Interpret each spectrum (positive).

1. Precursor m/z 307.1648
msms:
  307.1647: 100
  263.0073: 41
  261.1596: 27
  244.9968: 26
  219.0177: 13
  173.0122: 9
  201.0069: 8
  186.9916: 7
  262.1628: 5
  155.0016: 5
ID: Reads as calcium adduct ion (CaC10H27N4O4+). (p = 0.60). It comes off at 42 s.

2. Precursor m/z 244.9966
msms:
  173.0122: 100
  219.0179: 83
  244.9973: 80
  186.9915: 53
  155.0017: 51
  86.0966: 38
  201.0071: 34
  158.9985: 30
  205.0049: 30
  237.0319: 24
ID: Reads as metal adduct ion. (p = 0.51). It comes off at 43 s.

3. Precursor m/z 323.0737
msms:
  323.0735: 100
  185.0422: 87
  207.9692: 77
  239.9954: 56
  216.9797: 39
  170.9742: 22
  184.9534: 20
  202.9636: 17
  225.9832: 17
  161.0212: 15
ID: Ion C13H16NaO8+, likely [M+Na]+ of C13H16O8; structure open. Much of the strong signal is not assigned to this ion. It comes off at 43 s.

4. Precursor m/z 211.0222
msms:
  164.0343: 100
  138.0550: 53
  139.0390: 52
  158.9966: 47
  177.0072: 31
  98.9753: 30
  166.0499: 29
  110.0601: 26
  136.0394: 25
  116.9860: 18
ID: Ion formula probably C7H8NaO6+. Another ion of the same compound would help confirm this. Much of the strong signal is not assigned to this ion. It comes off at 44 s.

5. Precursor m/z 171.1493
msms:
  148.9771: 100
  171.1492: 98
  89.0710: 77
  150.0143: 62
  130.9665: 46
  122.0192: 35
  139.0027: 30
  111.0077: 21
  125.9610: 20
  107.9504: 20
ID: Ion formula probably C9H19N2O+. This spectrum alone may not be enough to confirm it. Much of the strong signal is not assigned to this ion. It comes off at 44 s.

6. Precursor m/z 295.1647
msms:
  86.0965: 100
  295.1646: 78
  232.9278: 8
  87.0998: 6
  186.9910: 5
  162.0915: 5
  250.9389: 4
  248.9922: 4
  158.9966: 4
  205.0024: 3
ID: Ion C15H23N2O4+, likely [M+H]+ of C15H22N2O4; structure open. A better scan would help confirm this. (p = 0.72). It comes off at 45 s.
Assigned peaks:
  86.0965 C5H12N+
  162.0915 C10H12NO+
  295.1646 C15H23N2O4+ (precursor)

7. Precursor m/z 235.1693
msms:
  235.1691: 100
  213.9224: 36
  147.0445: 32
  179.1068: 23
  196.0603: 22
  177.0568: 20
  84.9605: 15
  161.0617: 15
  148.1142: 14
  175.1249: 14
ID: Ion formula probably C15H23O2+. This spectrum alone may not be enough to confirm it. Much of the strong signal is not assigned to this ion. It comes off at 46 s.

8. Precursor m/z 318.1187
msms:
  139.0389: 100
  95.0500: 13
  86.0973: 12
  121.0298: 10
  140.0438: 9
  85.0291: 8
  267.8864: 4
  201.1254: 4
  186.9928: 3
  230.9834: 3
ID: Tentatively Benzoic acid + 1O, O-Hex, O=C(O)c1ccc(OC2OC(CO)C(O)C(O)C2O)cc1 or a related isomer (C13H16O8, [M+NH4]+). A better scan would help confirm this. (p = 0.55). It comes off at 46 s.
Assigned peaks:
  85.0291 C4H5O2+
  95.0500 C6H7O+
  139.0389 C7H7O3+

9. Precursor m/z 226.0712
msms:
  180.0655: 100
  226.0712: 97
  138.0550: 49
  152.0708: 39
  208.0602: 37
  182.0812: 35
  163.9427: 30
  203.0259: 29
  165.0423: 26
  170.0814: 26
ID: Ion C10H12NO5+, likely [M+H]+ of C10H11NO5; structure open. (p = 0.90). It comes off at 49 s.
Assigned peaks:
  138.0550 C7H8NO2+
  152.0708 C8H10NO2+
  165.0423 C8H7NO3+•
  170.0814 C8H12NO3+
  180.0655 C9H10NO3+
  182.0812 C9H12NO3+
  208.0602 C10H10NO4+
  226.0712 C10H12NO5+ (precursor)

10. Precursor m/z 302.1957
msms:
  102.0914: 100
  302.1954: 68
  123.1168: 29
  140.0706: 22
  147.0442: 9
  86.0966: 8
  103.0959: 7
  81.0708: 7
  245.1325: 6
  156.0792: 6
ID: [M+H]+ of C15H27NO5; best candidate, uncertain: CC1(C)CC(OC(=O)CCC(=O)O)CC(C)(C)N1CCO. (p = 0.62). It comes off at 52 s.
Candidates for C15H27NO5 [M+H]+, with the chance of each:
  CC1(C)CC(OC(=O)CCC(=O)O)CC(C)(C)N1CCO (62%)
  CC1(C)CC(O)CC(C)(C)N1CCOC(=O)CCC(=O)O (5%)
  CCON1C(C)(C)CC(OC(=O)CCC(=O)O)CC1(C)C (4%)
  CC(O)N1C(C)(C)CC(OC(=O)CCC(=O)O)CC1(C)C (3%)
  something else (26%)
Assigned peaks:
  81.0708 C6H9+
  86.0966 C5H12N+
  102.0914 C5H12NO+
  123.1168 C9H15+
  140.0706 C7H10NO2+
  147.0442 C9H7O2+
  302.1954 C15H28NO5+ (precursor)

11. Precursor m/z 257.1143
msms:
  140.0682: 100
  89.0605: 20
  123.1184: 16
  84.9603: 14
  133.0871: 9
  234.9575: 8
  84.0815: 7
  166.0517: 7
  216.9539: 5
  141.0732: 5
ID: Ion formula probably C11H17N2O5+. A better scan would help confirm this. Much of the strong signal is not assigned to this ion. It comes off at 52 s.

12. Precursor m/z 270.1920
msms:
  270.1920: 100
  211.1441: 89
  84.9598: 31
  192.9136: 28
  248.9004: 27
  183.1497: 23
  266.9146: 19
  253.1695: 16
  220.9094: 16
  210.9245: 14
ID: Ion formula probably C12H24N5O2+. It comes off at 52 s.

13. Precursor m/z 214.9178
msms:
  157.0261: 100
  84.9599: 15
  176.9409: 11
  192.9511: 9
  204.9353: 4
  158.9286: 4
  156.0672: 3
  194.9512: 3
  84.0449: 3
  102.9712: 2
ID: Reads as inorganic or metal-containing ion. (p = 0.80). It comes off at 53 s.

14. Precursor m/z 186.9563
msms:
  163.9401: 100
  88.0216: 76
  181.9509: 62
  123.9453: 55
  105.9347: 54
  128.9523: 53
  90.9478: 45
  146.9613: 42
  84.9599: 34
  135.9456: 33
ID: Reads as inorganic or metal-containing ion. (p = 0.80). It comes off at 53 s.

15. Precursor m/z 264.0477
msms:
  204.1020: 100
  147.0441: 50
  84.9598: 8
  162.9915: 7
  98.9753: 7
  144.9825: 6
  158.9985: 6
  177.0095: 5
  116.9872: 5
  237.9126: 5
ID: Ion formula probably C10H11NNaO6+. Another ion of the same compound would help confirm this. Much of the strong signal is not assigned to this ion. It comes off at 54 s.

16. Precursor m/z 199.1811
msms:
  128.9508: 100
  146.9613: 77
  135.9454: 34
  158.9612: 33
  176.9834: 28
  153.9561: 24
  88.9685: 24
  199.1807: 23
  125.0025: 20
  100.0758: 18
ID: Ion formula probably C11H23N2O+. This spectrum alone may not be enough to confirm it. Much of the strong signal is not assigned to this ion. It comes off at 54 s.

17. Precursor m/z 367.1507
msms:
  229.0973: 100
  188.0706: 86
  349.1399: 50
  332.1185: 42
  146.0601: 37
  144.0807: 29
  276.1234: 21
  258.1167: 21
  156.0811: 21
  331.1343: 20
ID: [M+H]+ of C17H22N2O7; probably 1-beta-D-Glucopyranosyl-L-tryptophan, NC(Cc1cn(C2OC(CO)C(O)C(O)C2O)c2ccccc12)C(=O)O or a near isomer. (p = 0.86). It comes off at 55 s.
Candidates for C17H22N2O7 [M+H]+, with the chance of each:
  Tryptophan 2-C-mannoside, NC(Cc1c(C2OC(CO)C(O)C(O)C2O)[nH]c2ccccc12)C(=O)O (30%)
  1-beta-D-Glucopyranosyl-L-tryptophan, NC(Cc1cn(C2OC(CO)C(O)C(O)C2O)c2ccccc12)C(=O)O (22%)
  O=C(O)C1Cc2c([nH]c3ccccc23)C(C(O)C(O)C(O)C(O)CO)N1 (3%)
  something else (45%)
Assigned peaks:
  144.0807 C10H10N+
  146.0601 C9H8NO+
  156.0811 C11H10N+
  188.0706 C11H10NO2+
  229.0973 C13H13N2O2+
  276.1234 C15H18NO4+
  349.1399 C17H21N2O6+

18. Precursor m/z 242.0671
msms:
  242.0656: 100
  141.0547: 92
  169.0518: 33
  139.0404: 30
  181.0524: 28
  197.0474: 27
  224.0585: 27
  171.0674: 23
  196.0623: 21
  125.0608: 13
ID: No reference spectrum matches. Formula: undetermined. Losses from the precursor: CH2O2 to 196.0623. By mass alone: 141.0547 C7H9O3+. It comes off at 57 s.

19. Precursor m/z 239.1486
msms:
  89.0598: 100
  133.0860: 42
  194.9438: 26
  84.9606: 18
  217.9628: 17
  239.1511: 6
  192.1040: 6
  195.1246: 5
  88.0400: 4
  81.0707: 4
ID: Likely pentaethylene glycol, OCCOCCOCCOCCOCCO (C10H22O6, [M+H]+). (p = 0.77). It comes off at 58 s.
Candidates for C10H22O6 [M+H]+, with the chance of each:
  pentaethylene glycol, OCCOCCOCCOCCOCCO (77%)
  something else (23%)
Assigned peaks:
  89.0598 C4H9O2+
  133.0860 C6H13O3+
  239.1511 C10H23O6+ (precursor)

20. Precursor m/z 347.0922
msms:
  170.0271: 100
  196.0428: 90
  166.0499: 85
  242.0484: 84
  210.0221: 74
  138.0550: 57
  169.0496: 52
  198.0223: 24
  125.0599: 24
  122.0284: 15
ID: Ion C13H19N2O7S+, likely [M+H]+ of C13H18N2O7S; structure open. A better scan would help confirm this. (p = 0.75). It comes off at 58 s.
Assigned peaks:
  125.0599 C7H9O2+
  138.0550 C7H8NO2+
  166.0499 C8H8NO3+
  169.0496 C8H9O4+
  170.0271 C7H8NO2S+
  196.0428 C9H10NO2S+
  198.0223 C8H8NO3S+
  210.0221 C9H8NO3S+
  242.0484 C10H12NO4S+

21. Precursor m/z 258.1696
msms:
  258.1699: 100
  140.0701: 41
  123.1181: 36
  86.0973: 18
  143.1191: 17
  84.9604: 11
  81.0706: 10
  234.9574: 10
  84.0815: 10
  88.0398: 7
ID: Composition C13H24NO4+; not identified further. A better scan would help confirm this. It comes off at 59 s.

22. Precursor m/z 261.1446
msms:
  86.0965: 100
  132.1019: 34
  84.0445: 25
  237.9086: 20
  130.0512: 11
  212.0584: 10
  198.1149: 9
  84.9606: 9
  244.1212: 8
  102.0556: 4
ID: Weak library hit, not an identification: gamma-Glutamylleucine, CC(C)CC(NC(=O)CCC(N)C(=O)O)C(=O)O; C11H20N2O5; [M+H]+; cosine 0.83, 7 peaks. Ranked ion formulas (unconfirmed): C11H21N2O5+ (score 0.77, explains 39%). If right, neutral C11H20N2O5, [M+H]+. Assuming C11H21N2O5+: main product ions: 132.1019 C6H14NO2+, 102.0556 C4H8NO2+, 86.0965 C5H12N+, 84.0445 C4H6NO+. Losses from the precursor: C5H7NO3 to 132.1019. It comes off at 59 s.

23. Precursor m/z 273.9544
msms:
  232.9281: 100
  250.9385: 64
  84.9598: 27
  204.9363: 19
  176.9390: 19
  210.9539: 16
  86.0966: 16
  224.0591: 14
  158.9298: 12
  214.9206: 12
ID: Reads as inorganic or metal-containing ion. (p = 0.80). It comes off at 59 s.

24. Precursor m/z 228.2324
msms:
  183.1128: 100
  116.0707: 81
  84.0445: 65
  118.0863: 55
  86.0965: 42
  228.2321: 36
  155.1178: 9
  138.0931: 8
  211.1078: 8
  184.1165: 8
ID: Reads as inorganic or metal-containing ion. A better scan would help confirm this. (p = 0.78). It comes off at 59 s.

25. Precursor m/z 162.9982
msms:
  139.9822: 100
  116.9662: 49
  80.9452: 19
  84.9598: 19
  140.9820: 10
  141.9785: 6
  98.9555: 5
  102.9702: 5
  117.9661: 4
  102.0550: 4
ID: Reads as inorganic or metal-containing ion. (p = 0.80). It comes off at 62 s.

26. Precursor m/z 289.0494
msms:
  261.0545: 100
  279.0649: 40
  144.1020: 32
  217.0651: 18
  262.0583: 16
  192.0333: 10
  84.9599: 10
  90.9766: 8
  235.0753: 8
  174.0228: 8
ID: Reads as iron adduct ion (FeC12H18O3Na+). A better scan would help confirm this. (p = 0.71). It comes off at 63 s.

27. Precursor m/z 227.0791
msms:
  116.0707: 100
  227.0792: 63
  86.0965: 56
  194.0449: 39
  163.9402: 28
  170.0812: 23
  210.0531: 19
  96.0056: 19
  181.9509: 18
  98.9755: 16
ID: Composition C11H12N2NaO2+; not identified further. Another ion of the same compound would help confirm this. It comes off at 63 s.

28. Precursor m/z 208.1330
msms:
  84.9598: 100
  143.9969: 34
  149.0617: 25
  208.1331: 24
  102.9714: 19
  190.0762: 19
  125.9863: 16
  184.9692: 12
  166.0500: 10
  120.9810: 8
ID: Ion formula probably C12H18NO2+. Much of the strong signal is not assigned to this ion. It comes off at 64 s.

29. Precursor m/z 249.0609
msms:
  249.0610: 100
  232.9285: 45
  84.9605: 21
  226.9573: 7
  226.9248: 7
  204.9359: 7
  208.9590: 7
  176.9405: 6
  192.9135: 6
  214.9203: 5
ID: Reads as iron adduct ion (FeC9H21O2S+). (p = 0.66). It comes off at 65 s.

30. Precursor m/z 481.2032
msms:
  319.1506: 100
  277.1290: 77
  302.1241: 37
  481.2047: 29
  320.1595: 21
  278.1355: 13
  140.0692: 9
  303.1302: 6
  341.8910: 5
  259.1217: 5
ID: Ion formula probably C19H33N2O12+. Another ion of the same compound would help confirm this. (p = 0.70). It comes off at 66 s.
Assigned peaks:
  277.1290 C12H21O7+
  302.1241 C13H20NO7+
  319.1506 C13H23N2O7+
  481.2047 C19H33N2O12+ (precursor)

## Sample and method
Source: Zea mays
Mass spectrometer: Q-Exactive
Preparation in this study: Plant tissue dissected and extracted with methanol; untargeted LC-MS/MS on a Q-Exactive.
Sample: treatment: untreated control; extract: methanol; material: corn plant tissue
Title: Corn-Bacillus Interaction V
